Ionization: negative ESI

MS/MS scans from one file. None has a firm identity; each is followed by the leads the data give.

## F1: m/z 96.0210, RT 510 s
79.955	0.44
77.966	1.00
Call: Likely inorganic or metal-containing ion. Estimated probability 0.80.

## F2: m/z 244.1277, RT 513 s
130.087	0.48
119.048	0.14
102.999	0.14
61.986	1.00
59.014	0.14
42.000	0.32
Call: Ion formula C10H18N3O4-; adduct and structure open. Much of the strong signal is not assigned to this ion.

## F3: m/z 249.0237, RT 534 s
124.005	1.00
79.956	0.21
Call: Best ion formula, uncertain: C4H13N2O6S2-. Much of the strong signal is not assigned to this ion.

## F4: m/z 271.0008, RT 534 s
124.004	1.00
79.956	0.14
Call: Best ion formula, uncertain: C4H12N2NaO6S2-. This ion alone may not settle the call. Estimated probability 0.72.

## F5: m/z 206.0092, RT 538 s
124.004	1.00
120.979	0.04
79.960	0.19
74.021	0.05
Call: Best ion formula, uncertain: C9H4NO5-. Estimated probability 0.51.
Possible structures for C9H5NO5 [M-H]- (probability): 4-Hydroxy-3-nitrocoumarin, O=c1oc2ccccc2c(O)c1[N+](=O)[O-] (0.10); not listed (0.90)

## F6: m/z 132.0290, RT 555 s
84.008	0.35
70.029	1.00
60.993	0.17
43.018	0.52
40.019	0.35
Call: C4H6NO4-; most likely C4H7NO4 as [M-H]-. No structure assigned. Estimated probability 0.73.
Annotated peaks: m/z 40.019 C2H2N- (loss of C2H4O4); m/z 43.018 C2H3O- (loss of C2H3NO3); m/z 60.993 CHO3- (loss of C3H5NO); m/z 70.029 C3H4NO- (loss of CH2O3); m/z 84.008 C3H2NO2- (loss of CH4O2)

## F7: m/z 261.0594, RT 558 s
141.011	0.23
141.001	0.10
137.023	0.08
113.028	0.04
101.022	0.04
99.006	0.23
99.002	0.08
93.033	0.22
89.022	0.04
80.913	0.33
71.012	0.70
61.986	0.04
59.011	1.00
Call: Ion formula C8H14NaO8-; adduct and structure open. This ion alone may not settle the call.

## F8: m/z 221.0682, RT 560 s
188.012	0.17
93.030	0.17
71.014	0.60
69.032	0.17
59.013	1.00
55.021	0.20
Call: Best ion formula, uncertain: C8H13O7-. Estimated probability 0.68.
Possible structures (probability): 2-ethenoxy-5-(hydroxymethyl)oxolane-3,4-diol, C=COC1OC(CO)C(O)C1O as [M+HCOO]- (0.05); CC(=O)OCC1OC(O)C(O)C(O)C1O as [M-H]- (0.04); CC(=O)C1(O)OC(CO)C(O)C(O)C1O as [M-H]- (0.03); not listed (0.88)
Annotated peaks: m/z 55.021 C3H3O-; m/z 59.013 C2H3O2-; m/z 71.014 C3H3O2-
